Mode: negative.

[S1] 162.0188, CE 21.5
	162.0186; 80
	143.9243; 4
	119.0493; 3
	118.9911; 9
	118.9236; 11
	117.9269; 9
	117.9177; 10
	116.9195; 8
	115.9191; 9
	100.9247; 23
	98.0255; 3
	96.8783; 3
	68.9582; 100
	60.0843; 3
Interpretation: Reads as inorganic or metal-containing ion. The spectrum may be mixed. It comes off at 19.9 min.

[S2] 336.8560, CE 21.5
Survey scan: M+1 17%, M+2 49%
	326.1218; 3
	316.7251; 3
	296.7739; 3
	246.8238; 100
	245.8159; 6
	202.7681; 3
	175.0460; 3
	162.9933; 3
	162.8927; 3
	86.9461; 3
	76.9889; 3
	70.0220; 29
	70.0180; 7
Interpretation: Reads as inorganic or metal-containing ion. It comes off at 19.9 min.

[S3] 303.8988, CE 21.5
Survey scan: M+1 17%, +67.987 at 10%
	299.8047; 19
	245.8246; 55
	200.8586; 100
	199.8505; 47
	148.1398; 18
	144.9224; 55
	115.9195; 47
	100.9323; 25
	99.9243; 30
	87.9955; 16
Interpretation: Reads as inorganic or metal-containing ion. It comes off at 19.9 min.

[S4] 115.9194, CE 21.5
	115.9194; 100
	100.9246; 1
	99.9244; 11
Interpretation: Reads as inorganic or metal-containing ion. This scan alone may not settle the call. It comes off at 19.9 min.

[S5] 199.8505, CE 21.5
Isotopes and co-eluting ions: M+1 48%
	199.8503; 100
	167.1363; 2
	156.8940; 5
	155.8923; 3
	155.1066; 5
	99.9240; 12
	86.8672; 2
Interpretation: Reads as inorganic or metal-containing ion. It comes off at 19.9 min.

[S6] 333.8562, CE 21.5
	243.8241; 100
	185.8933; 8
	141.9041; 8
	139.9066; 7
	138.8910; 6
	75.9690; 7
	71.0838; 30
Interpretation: Reads as inorganic or metal-containing ion. It comes off at 19.9 min.

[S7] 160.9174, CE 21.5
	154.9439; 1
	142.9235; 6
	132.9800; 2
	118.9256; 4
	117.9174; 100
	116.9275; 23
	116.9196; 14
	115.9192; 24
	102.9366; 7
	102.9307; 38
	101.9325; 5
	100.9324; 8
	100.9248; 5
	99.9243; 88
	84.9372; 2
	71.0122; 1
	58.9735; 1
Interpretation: Reads as inorganic or metal-containing ion. The spectrum may be mixed. It comes off at 19.9 min.

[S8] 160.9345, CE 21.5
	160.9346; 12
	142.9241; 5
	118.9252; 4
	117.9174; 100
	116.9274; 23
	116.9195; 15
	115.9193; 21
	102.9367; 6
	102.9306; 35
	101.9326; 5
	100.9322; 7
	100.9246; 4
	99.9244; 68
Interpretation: Reads as inorganic or metal-containing ion. The spectrum may be mixed. It comes off at 19.9 min.

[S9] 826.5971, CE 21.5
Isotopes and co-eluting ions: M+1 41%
	826.5978; 100 C46H85NO9P- (precursor)
	564.3710; 4
	546.3636; 3
	475.3171; 3
	339.3260; 18 C22H43O2-
	282.2920; 3
	279.2331; 71 C18H31O2-
	165.1494; 3
	140.8265; 3
Interpretation: Ion C46H85NO9P-, likely [M-H]- of C46H86NO9P; structure open. Class: Glycerophospholipids. It comes off at 19.9 min.

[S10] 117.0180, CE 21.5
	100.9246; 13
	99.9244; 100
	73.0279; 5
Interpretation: Reads as inorganic or metal-containing ion. This scan alone may not settle the call. The spectrum may be mixed. It comes off at 19.9 min.

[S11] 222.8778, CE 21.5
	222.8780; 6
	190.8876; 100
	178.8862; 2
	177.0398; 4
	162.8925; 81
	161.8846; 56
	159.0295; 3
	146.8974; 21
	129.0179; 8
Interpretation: Reads as inorganic or metal-containing ion. It comes off at 19.9 min.

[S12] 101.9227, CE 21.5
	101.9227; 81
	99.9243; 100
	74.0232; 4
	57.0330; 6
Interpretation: Reads as inorganic or metal-containing ion. This scan alone may not settle the call. The spectrum may be mixed. It comes off at 19.9 min.

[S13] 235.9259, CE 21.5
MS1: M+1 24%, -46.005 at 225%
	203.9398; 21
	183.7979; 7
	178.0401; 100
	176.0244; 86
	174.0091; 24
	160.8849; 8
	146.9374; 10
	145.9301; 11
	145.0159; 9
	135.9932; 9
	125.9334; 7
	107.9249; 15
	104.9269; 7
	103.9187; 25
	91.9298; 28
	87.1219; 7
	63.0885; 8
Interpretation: Reads as inorganic or metal-containing ion. It comes off at 20.0 min.

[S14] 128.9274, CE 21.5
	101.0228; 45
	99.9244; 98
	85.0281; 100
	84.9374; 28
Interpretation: Reads as inorganic or metal-containing ion. This scan alone may not settle the call. The spectrum may be mixed. It comes off at 19.9 min.

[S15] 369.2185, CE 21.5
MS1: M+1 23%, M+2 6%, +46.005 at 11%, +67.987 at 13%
	295.1816; 100 C19H23N2O- (C3H6O2 lost)
	233.1651; 67 C14H21N2O- (C8H8O2 lost)
	114.0238; 9
	92.9038; 9
	67.0137; 9
Interpretation: Ion formula probably C22H29N2O3-. It comes off at 19.9 min.

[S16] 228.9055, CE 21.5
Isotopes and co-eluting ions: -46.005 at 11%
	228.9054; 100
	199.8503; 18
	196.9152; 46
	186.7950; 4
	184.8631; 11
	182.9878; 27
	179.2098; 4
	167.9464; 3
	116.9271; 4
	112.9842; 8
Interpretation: Reads as inorganic or metal-containing ion. It comes off at 19.9 min.

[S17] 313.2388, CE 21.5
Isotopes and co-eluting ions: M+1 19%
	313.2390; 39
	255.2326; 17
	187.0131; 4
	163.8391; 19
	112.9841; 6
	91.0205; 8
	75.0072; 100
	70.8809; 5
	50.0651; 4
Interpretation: Ion C18H33O4-, likely [M-H]- of C18H34O4; structure open. Much of the strong signal is not assigned to this ion. It comes off at 19.9 min.

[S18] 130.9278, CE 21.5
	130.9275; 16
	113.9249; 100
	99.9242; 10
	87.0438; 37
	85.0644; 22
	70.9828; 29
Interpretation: Reads as inorganic or metal-containing ion. It comes off at 20.0 min.

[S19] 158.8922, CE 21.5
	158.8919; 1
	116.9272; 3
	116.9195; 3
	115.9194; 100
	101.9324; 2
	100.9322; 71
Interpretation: Reads as inorganic or metal-containing ion. The spectrum may be mixed. It comes off at 19.8 min.

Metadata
Species: Solanum lycopersicum
Acquired on: Thermo Q Exactive Plus Orbitrap
Treatment: hypoxia (48 h waterlogging)
Extract: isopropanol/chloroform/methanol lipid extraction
Strain: Moneymaker
Method: C30 reversed phase, negative mode
Material: roots
Data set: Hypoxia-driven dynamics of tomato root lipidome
